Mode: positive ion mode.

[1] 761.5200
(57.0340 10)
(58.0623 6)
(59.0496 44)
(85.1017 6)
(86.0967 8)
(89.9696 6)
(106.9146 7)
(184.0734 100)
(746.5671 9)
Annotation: By mass alone: 86.0967 C5H12N+, 85.1017 C6H13+, 59.0496 C3H7O+, 57.0340 C3H5O+. RT = 8.5 min

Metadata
Organism: Mus musculus
MS platform: Q Exactive
Run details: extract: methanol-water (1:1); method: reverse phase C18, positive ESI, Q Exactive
Dataset: ABX 3D Mouse Plates 1-16
Tags: 3DMouse
